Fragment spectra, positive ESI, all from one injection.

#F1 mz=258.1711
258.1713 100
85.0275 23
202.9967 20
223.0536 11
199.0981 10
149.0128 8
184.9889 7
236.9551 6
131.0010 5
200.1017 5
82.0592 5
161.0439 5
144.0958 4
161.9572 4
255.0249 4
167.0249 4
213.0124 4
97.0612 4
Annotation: Ion formula probably C13H24NO4+. This spectrum alone may not be enough to confirm it. tR 3.7 min.

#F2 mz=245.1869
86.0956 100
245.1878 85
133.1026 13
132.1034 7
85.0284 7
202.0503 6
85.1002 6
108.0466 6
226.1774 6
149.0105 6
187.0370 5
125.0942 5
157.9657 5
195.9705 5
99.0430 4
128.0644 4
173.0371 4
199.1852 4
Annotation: Ion C12H25N2O3+, likely [M+H]+ of C12H24N2O3; structure open. A better scan would help confirm this. tR 3.8 min.
Peaks: m/z 85.0284 C4H5O2+; m/z 85.1002 C6H13+; m/z 86.0956 C5H12N+; m/z 99.0430 C5H7O2+; m/z 245.1878 precursor

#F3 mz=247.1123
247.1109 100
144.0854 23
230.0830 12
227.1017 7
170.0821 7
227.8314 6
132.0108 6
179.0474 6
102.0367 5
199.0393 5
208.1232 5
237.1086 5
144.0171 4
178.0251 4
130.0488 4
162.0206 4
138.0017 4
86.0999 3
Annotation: Ion C10H19N2O3S+, likely [M+H]+ of C10H18N2O3S; structure open. A better scan would help confirm this. tR 3.8 min.
Peaks: m/z 102.0367 C4H8NS+; m/z 130.0488 C5H8NO3+; m/z 132.0108 C4H6NO2S+; m/z 144.0854 C7H14NS+; m/z 162.0206 C5H8NO3S+ loss of C5H11N; m/z 170.0821 C8H12NO3+ loss of C2H7NS; m/z 179.0474 C5H11N2O3S+ loss of C5H8; m/z 230.0830 C10H16NO3S+ loss of NH3; m/z 247.1109 precursor

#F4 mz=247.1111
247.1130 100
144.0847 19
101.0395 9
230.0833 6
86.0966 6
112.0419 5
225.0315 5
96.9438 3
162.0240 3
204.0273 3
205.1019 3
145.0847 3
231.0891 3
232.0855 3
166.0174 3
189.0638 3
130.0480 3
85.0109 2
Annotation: Ion C10H19N2O3S+, likely [M+H]+ of C10H18N2O3S; structure open. A better scan would help confirm this. tR 3.8 min.
Peaks: m/z 85.0109 C4H5S+; m/z 86.0966 C5H12N+; m/z 101.0395 C8H5+; m/z 144.0847 C7H14NS+; m/z 145.0847 C7H13O3+; m/z 205.1019 C8H17N2O2S+ loss of C2H2O; m/z 230.0833 C10H16NO3S+ loss of NH3; m/z 247.1130 precursor

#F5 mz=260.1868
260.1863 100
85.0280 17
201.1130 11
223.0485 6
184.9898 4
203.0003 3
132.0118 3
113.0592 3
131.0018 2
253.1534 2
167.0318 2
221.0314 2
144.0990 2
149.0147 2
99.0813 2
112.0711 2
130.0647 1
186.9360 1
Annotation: Ion formula probably C13H26NO4+. tR 4.0 min.
Peaks: m/z 85.0280 C4H5O2+; m/z 99.0813 C6H11O+; m/z 113.0592 C6H9O2+; m/z 130.0647 C9H8N+; m/z 201.1130 C10H17O4+ loss of C3H9N; m/z 260.1863 precursor

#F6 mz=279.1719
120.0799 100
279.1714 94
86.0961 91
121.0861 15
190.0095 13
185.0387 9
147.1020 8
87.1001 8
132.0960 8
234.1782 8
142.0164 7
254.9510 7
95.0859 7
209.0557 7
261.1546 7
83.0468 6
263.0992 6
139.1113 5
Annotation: Tentatively H-Phe-Leu-OH, CC(C)CC(NC(=O)C(N)Cc1ccccc1)C(=O)O or a related isomer (C15H22N2O3, [M+H]+). tR 4.0 min.
Peaks: m/z 86.0961 C5H12N+; m/z 95.0859 C7H11+; m/z 120.0799 C8H10N+; m/z 139.1113 C9H15O+; m/z 147.1020 C7H15O3+; m/z 279.1714 precursor

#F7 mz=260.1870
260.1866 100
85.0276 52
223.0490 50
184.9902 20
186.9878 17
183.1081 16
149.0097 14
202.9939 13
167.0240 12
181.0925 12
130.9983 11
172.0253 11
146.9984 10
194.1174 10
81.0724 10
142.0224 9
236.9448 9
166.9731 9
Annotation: Composition C13H26NO4+; not identified further. A better scan would help confirm this. Much of the strong signal is not assigned to this ion. tR 4.0 min.

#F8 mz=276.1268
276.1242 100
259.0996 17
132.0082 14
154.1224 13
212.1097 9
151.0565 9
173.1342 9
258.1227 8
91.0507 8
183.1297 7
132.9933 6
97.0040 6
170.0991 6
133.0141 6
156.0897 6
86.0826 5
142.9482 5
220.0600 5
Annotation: Losses from the precursor: NH3 to 259.0996, CH2O2 + H2O to 212.1097. tR 4.0 min.

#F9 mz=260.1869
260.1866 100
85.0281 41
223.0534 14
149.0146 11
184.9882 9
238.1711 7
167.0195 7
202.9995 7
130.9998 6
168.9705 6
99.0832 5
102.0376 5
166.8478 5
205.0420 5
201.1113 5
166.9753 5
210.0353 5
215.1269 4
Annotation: Composition C13H26NO4+; not identified further. A better scan would help confirm this. tR 4.1 min.

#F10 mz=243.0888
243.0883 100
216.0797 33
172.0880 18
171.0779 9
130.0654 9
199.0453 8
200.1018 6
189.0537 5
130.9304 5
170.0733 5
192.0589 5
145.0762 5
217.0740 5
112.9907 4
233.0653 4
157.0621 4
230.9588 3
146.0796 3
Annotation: Composition C12H11N4O2+; not identified further. tR 4.4 min.

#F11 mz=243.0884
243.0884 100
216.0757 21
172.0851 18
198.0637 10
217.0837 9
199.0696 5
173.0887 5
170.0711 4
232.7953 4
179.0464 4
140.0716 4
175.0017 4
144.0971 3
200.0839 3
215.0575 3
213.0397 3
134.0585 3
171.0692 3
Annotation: Composition C12H11N4O2+; not identified further. A better scan would help confirm this. tR 4.4 min.

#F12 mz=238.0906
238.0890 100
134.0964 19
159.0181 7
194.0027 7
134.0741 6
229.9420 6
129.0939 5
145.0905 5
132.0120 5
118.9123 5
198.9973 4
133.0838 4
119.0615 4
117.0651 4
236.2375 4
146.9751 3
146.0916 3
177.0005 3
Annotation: Small ions: 134.0964 C9H12N+, 117.0651 C4H9N2O2+. tR 4.5 min.

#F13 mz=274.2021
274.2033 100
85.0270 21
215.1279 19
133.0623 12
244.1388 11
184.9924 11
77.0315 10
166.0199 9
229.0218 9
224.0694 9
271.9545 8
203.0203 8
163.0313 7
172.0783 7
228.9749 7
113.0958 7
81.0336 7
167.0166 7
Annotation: Ion formula probably C14H28NO4+. tR 4.5 min.

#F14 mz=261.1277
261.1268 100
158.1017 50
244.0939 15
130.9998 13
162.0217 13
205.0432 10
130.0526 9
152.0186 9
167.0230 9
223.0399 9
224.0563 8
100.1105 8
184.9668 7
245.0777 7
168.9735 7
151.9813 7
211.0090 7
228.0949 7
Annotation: Ion formula probably C11H21N2O3S+. A better scan would help confirm this. tR 4.5 min.

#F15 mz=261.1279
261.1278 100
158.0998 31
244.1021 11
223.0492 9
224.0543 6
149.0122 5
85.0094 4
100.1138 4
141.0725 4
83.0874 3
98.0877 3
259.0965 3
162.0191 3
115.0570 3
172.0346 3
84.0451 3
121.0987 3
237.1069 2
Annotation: Ion formula probably C11H21N2O3S+. A better scan would help confirm this. tR 4.6 min.
Candidates for C11H20N2O3S [M+H]+, with the chance of each: 0.34 2-[(2-pentyl-1,3-thiazolidine-4-carbonyl)amino]acetic acid, CCCCCC1NC(C(=O)NCC(=O)O)CS1; 0.66 not listed
Peaks: m/z 84.0451 C4H6NO+; m/z 85.0094 C4H5S+; m/z 115.0570 C6H11S+; m/z 141.0725 C8H13S+; m/z 158.0998 C8H16NS+; m/z 244.1021 C11H18NO3S+ loss of NH3; m/z 261.1278 precursor

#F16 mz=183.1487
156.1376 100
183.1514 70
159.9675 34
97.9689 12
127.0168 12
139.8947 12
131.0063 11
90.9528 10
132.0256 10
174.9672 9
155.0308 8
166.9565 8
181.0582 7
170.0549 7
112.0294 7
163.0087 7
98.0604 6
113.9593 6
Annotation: Losses from the precursor: HCN to 156.1376. tR 4.6 min.

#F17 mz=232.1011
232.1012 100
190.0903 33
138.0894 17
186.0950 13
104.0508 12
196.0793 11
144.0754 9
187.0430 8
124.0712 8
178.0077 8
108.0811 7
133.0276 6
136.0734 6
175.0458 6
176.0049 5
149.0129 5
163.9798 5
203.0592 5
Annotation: Ion formula probably C10H18NO3S+. A better scan would help confirm this. tR 4.7 min.
Candidates for C10H17NO3S [M+H]+, with the chance of each: 0.12 CSCCC(NC(C)=CC(C)=O)C(=O)O (in silico); 0.88 not listed
Peaks: m/z 104.0508 C7H6N+; m/z 108.0811 C7H10N+; m/z 186.0950 C9H16NOS+ loss of CH2O2; m/z 187.0430 C8H11O3S+ loss of C2H7N; m/z 190.0903 C8H16NO2S+ loss of C2H2O; m/z 196.0793 C10H14NOS+ loss of 2 H2O; m/z 232.1012 precursor

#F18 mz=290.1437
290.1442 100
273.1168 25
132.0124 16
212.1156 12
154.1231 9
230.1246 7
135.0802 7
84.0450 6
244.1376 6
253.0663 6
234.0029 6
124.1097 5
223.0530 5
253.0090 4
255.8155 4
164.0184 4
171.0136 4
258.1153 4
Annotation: Losses from the precursor: NH3 to 273.1168, CH2O2 to 244.1376. Small ions: 84.0450 C4H6NO+. tR 4.7 min.

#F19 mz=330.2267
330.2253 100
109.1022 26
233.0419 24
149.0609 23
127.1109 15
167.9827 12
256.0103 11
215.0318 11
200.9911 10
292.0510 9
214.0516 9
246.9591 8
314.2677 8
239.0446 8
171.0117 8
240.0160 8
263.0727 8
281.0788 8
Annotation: Ion formula probably C17H32NO5+. A better scan would help confirm this. tR 4.8 min.

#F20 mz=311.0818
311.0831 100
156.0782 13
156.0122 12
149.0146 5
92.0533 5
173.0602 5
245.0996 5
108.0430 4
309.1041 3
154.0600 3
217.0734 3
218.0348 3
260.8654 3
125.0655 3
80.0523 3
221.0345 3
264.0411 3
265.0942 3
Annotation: Likely Sulfadimethoxine, COc1cc(NS(=O)(=O)c2ccc(N)cc2)nc(OC)n1 (C12H14N4O4S, [M+H]+). tR 4.8 min.
Candidates for C12H14N4O4S [M+H]+, with the chance of each: 0.78 Sulfadimethoxine, COc1cc(NS(=O)(=O)c2ccc(N)cc2)nc(OC)n1; 0.10 sulphamoprine, COc1cc(OC)nc(NS(=O)(=O)c2ccc(N)cc2)n1; 0.07 Sulfadoxine, COc1ncnc(NS(=O)(=O)c2ccc(N)cc2)c1OC; 0.05 not listed
Peaks: m/z 92.0533 C3H10NS+; m/z 154.0600 C6H8N3O2+; m/z 156.0122 C6H6NO2S+; m/z 221.0345 C5H9N4O4S+ loss of C7H6; m/z 265.0942 C11H13N4O4+ loss of CH2S; m/z 311.0831 precursor

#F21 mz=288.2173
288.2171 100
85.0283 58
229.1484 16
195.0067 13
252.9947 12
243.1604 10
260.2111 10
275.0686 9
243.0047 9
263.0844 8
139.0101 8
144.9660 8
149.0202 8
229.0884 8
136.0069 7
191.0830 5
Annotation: Composition C15H30NO4+; not identified further. tR 5.1 min.

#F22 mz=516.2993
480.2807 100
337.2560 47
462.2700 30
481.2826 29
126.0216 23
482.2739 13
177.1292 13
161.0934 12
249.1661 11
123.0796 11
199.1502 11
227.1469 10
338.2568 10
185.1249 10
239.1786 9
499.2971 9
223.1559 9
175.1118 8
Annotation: Tentatively taurohyocholic acid, CC(CCC(=O)NCCS(=O)(=O)O)C1CCC2C3C(O)C(O)C4CC(O)CCC4(C)C3CCC12C or a related isomer (C26H45NO7S, [M+H]+). Class: Steroids and steroid derivatives. tR 5.1 min.
Candidates for C26H45NO7S [M+H]+, with the chance of each: 0.24 taurohyocholic acid, CC(CCC(=O)NCCS(=O)(=O)O)C1CCC2C3C(O)C(O)C4CC(O)CCC4(C)C3CCC12C; 0.07 CC(CCC(=O)NCCS(=O)(=O)O)C1CCC2C3(O)CCC4CC(O)CCC4(C)C3CC(O)C12C; 0.04 CC(CCC(=O)NCCS(=O)(=O)O)C1CCC2(O)C3C(O)CC4CC(O)CCC4(C)C3CCC12C; 0.65 not listed
Peaks: m/z 123.0796 C8H11O+; m/z 126.0216 C2H8NO3S+; m/z 175.1118 C12H15O+; m/z 177.1292 C9H21OS+; m/z 199.1502 C12H23S+; m/z 227.1469 C13H23OS+; m/z 239.1786 C18H23+; m/z 249.1661 C16H25S+; m/z 462.2700 C26H40NO4S+ loss of 3 H2O; m/z 480.2807 C26H42NO5S+ loss of 2 H2O

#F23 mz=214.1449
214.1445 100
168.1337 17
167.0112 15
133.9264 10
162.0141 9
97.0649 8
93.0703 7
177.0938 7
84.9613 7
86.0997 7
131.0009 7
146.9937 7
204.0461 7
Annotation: Composition C11H20NO3+; not identified further. A better scan would help confirm this. tR 5.2 min.

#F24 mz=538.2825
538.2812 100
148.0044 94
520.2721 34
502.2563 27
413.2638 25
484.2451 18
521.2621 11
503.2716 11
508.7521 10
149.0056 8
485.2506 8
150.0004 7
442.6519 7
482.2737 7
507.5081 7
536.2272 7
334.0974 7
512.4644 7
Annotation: Tentatively Taurocholic acid, CC(CCC(=O)NCCS(=O)(=O)O)C1CCC2C3C(O)CC4CC(O)CCC4(C)C3CC(O)C12C or a related isomer (C26H45NO7S, [M+Na]+). Class: Steroids and steroid derivatives. tR 5.2 min.
Peaks: m/z 148.0044 C2H7NNaO3S+; m/z 334.0974 C13H20NO7S+; m/z 413.2638 C24H38NaO4+; m/z 520.2721 C26H43NNaO6S+ loss of H2O; m/z 538.2812 precursor

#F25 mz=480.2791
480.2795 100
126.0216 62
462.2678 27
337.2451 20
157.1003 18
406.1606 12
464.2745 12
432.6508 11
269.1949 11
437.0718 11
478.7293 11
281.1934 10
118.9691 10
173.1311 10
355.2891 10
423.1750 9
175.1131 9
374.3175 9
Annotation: Ion formula probably C26H42NO5S+. May be an in-source fragment. tR 5.2 min.
Peaks: m/z 126.0216 C2H8NO3S+; m/z 157.1003 C12H13+; m/z 173.1311 C13H17+; m/z 175.1131 C12H15O+; m/z 269.1949 C16H29OS+; m/z 281.1934 C17H29OS+; m/z 462.2678 C26H40NO4S+ loss of H2O; m/z 480.2795 precursor

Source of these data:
Source: Mus musculus
Instrument: Bruker impact HD (Q-TOF)
Preparation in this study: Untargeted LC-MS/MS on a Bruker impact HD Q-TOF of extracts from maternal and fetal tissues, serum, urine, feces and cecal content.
Material: fetal liver
Time: embryonic day 17.5
Study: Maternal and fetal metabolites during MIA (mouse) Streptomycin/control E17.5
